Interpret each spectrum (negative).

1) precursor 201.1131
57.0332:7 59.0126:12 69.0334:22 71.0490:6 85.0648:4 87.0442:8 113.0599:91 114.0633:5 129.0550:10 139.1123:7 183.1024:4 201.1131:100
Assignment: The ion is C10H17O4-. Energy setting: 27.5.

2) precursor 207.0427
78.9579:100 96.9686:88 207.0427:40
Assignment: Ion C7H12O5P-, likely [M-H]- of C7H13O5P; structure open. Energy setting: 27.5.

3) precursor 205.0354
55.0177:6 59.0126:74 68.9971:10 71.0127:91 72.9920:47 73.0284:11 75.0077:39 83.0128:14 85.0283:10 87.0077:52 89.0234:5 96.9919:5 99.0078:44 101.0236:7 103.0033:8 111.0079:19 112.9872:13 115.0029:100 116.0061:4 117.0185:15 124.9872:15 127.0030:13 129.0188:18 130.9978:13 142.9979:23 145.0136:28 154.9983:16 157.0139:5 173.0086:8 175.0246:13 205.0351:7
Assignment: Best ion formula, uncertain: C7H9O7-. This spectrum alone may not be enough to confirm it. Energy setting: 27.5.

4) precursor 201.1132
57.0334:2 59.0127:6 69.0334:3 72.9920:31 107.0857:4 125.0965:4[C8H13O- loss of C2H4O3] 139.1122:3 155.1071:9[C9H15O2- loss of CH2O2] 183.1023:40[C10H15O3- loss of H2O] 184.1058:3 201.1131:100[precursor]
Assignment: Best ion formula, uncertain: C10H17O4-. This spectrum alone may not be enough to confirm it. Energy setting: 27.5.

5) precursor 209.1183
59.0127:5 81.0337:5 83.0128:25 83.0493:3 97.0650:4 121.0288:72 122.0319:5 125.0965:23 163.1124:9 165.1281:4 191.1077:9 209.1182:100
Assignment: Best ion formula, uncertain: C12H17O3-. This spectrum alone may not be enough to confirm it. Energy setting: 27.5.

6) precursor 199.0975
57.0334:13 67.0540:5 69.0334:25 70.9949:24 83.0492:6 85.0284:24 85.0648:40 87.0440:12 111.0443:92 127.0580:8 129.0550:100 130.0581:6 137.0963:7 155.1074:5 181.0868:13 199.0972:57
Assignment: The ion is C10H15O4-. Energy setting: 27.5.

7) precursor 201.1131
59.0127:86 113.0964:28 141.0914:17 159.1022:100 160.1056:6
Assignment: Mass differences fit C2H2O to 159.1022, C2H4O2 to 141.0914. Energy setting: 27.5.

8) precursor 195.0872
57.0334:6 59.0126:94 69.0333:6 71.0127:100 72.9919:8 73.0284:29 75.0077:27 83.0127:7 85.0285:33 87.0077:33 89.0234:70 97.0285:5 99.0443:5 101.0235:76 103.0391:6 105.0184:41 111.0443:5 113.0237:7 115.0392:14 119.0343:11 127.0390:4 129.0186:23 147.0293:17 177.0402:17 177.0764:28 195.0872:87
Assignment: Best ion formula, uncertain: C7H15O6-. This spectrum alone may not be enough to confirm it. Energy setting: 27.5.

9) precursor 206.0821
58.0286:35 59.0126:13 70.0286:14 72.0079:6 91.0543:6 147.0445:36[C9H7O2- loss of C2H5NO] 164.0712:100[C9H10NO2- loss of C2H2O] 165.0750:7 177.0189:8 192.0423:8 206.0820:45[precursor]
Assignment: Best ion formula, uncertain: C11H12NO3-. This spectrum alone may not be enough to confirm it. Energy setting: 27.5.

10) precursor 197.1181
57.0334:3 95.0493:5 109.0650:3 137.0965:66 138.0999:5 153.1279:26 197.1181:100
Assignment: Mass differences fit CO2 to 153.1279, C2H4O2 to 137.0965. Energy setting: 27.5.

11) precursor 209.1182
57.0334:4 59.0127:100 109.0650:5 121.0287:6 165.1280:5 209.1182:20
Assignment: Best ion formula, uncertain: C12H17O3-. This spectrum alone may not be enough to confirm it. Energy setting: 27.5.

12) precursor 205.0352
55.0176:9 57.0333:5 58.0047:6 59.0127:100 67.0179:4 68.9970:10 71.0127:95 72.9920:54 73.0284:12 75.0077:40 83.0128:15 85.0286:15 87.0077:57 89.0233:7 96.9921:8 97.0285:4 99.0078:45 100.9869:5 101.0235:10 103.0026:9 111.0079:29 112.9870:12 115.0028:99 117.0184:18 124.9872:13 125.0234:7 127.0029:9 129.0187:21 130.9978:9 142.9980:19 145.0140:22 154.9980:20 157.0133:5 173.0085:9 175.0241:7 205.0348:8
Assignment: Best ion formula, uncertain: C7H9O7-. This spectrum alone may not be enough to confirm it. Energy setting: 27.5.

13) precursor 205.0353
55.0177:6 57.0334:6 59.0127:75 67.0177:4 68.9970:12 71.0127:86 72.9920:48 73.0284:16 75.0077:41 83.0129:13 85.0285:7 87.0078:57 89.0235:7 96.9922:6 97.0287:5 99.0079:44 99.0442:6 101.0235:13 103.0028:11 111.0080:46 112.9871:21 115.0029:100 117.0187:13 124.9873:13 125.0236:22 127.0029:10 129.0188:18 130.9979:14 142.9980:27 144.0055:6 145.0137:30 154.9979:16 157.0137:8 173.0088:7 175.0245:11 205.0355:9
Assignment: Best ion formula, uncertain: C7H9O7-. This spectrum alone may not be enough to confirm it. Energy setting: 27.5.

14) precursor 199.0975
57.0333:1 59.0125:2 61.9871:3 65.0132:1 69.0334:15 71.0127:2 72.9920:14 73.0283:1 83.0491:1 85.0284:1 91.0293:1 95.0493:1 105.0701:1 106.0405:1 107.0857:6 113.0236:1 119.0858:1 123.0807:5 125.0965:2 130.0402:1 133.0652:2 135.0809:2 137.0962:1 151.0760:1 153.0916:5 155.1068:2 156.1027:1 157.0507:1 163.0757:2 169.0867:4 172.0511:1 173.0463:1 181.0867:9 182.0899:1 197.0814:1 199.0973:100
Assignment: Best ion formula, uncertain: C10H15O4-. This spectrum alone may not be enough to confirm it. Energy setting: 27.5.

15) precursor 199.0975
59.0127:13 111.0808:5[C7H11O- loss of C3H4O3] 137.0966:7[C9H13O- loss of CH2O3] 155.1072:100[C9H15O2- loss of CO2] 156.1108:8 157.0865:18[C8H13O3- loss of C2H2O] 199.0974:12[precursor]
Assignment: Best ion formula, uncertain: C10H15O4-. This spectrum alone may not be enough to confirm it. Energy setting: 27.5.

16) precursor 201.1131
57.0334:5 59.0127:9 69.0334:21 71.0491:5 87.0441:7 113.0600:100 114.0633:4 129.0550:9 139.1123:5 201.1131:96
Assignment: The ion is C10H17O4-. Energy setting: 27.5.

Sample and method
Study organism: Solidago canadensis
MS platform: Q Exactive
Dataset: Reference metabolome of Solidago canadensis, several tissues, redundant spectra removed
